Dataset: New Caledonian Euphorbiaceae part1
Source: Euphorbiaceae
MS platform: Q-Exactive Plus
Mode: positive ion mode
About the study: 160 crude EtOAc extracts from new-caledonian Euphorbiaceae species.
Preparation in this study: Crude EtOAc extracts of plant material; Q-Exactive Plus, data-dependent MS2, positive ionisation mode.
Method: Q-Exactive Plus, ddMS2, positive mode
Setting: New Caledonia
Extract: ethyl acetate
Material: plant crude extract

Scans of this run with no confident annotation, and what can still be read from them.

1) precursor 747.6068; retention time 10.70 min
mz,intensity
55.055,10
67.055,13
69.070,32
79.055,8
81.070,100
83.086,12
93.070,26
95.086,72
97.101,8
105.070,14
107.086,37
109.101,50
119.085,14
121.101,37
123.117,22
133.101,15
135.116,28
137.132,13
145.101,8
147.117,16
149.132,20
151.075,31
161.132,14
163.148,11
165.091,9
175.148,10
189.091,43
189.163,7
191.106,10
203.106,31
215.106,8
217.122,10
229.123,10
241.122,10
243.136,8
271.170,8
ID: By mass alone: 121.101 C9H13+, 109.101 C8H13+, 107.086 C8H11+, 95.086 C7H11+, 81.070 C6H9+.

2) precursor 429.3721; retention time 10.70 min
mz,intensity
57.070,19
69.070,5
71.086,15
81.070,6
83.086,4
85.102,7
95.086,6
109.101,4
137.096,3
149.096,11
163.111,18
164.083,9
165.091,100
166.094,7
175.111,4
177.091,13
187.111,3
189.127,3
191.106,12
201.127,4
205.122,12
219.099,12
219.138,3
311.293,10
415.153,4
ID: By mass alone: 149.096 C10H13O+, 95.086 C7H11+, 85.102 C6H13+, 81.070 C6H9+, 71.086 C5H11+.

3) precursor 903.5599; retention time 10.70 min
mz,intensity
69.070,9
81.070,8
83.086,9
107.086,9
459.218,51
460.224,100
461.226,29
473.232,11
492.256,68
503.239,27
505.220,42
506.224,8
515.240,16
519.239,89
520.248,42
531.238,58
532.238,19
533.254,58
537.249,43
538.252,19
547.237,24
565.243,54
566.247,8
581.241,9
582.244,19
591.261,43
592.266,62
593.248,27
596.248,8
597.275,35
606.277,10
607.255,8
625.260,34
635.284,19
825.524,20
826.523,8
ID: By mass alone: 107.086 C8H11+, 83.086 C6H11+, 81.070 C6H9+, 69.070 C5H9+.

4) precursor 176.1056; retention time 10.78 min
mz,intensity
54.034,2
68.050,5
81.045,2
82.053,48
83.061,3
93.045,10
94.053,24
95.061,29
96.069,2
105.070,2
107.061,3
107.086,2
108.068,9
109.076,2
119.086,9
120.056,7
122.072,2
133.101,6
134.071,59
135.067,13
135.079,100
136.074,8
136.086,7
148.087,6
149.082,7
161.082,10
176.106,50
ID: By mass alone: 161.082 C8H9N4+, 149.082 C7H9N4+, 135.067 C6H7N4+, 134.071 C7H8N3+, 119.086 C9H11+.

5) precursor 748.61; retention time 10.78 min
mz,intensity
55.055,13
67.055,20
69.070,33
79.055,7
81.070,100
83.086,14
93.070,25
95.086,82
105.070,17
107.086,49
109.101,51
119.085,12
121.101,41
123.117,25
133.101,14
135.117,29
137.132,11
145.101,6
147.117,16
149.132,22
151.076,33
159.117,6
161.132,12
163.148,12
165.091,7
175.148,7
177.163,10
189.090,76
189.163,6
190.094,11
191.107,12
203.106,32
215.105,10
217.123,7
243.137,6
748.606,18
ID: By mass alone: 121.101 C9H13+, 109.101 C8H13+, 107.086 C8H11+, 95.086 C7H11+, 81.070 C6H9+.

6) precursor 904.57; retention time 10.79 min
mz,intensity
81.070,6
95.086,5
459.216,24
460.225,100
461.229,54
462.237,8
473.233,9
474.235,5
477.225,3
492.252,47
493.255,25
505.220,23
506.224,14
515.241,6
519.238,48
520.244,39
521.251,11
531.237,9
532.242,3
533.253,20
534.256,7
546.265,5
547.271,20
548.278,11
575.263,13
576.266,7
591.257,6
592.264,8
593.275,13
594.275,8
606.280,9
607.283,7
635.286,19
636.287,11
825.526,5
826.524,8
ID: Ion C55H75N4O7+, likely [M+H]+ of C55H74N4O7; structure open. Class: Tetrapyrroles and derivatives. What was isolated is the M+1 isotope of that ion.

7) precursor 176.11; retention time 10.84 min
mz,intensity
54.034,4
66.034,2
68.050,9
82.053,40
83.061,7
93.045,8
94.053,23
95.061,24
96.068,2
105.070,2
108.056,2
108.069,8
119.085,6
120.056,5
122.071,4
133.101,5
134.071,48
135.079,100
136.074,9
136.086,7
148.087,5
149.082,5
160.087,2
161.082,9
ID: Unassigned.

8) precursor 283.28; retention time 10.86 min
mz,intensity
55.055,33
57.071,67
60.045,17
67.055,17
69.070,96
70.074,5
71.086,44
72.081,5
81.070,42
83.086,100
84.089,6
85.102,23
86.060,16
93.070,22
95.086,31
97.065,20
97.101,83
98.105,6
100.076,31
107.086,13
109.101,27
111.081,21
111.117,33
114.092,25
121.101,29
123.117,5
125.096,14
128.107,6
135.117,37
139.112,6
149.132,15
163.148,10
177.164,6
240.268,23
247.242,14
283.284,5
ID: By mass alone: 83.086 C6H11+, 81.070 C6H9+.

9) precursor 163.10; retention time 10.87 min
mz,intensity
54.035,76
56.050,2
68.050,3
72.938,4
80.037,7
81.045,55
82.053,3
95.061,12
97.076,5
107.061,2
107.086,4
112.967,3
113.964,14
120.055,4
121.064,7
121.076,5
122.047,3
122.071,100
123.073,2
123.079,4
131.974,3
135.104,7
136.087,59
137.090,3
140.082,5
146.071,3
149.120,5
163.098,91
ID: By mass alone: 95.061 C5H7N2+, 81.045 C4H5N2+.

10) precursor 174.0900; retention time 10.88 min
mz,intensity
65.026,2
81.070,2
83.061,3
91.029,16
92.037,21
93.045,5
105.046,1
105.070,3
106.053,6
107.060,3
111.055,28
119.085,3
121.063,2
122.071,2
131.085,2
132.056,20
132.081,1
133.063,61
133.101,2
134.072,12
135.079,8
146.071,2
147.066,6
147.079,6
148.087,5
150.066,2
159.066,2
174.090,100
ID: By mass alone: 134.072 C7H8N3+, 132.056 C7H6N3+.

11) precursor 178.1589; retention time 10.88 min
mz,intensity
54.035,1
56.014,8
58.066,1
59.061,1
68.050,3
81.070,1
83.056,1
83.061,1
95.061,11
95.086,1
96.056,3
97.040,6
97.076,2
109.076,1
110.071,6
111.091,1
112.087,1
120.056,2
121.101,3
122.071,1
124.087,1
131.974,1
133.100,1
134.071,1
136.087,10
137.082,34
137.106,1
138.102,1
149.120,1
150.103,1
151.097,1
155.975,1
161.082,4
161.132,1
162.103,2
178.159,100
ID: By mass alone: 121.101 C9H13+, 68.050 C4H6N+.

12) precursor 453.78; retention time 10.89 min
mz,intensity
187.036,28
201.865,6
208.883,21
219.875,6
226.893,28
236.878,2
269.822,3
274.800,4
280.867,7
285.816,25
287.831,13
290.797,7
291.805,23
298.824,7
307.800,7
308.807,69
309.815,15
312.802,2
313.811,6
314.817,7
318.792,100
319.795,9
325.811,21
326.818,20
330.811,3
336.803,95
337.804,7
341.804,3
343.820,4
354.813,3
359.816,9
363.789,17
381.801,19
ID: Likely inorganic or metal-containing ion.

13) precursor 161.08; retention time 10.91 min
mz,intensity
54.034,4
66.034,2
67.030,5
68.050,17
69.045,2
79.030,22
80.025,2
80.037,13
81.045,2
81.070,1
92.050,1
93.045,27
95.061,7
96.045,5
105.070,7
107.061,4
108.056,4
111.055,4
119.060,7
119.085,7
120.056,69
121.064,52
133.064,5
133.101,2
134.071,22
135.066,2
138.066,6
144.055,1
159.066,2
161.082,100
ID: By mass alone: 96.045 C5H6NO+, 95.061 C5H7N2+, 93.045 C5H5N2+, 79.030 C4H3N2+, 68.050 C4H6N+.

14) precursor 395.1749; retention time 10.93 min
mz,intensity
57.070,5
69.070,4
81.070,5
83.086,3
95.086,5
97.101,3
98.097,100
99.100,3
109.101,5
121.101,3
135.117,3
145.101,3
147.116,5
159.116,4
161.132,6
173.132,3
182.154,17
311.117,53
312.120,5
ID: By mass alone: 161.132 C12H17+, 109.101 C8H13+, 98.097 C6H12N+, 81.070 C6H9+.

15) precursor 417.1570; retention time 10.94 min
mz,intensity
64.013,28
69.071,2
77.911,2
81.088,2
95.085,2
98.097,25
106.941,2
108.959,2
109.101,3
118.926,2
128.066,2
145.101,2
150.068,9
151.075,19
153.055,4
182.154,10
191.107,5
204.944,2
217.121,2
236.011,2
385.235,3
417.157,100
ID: By mass alone: 153.055 C8H9O3+, 109.101 C8H13+, 98.097 C6H12N+, 95.085 C7H11+.
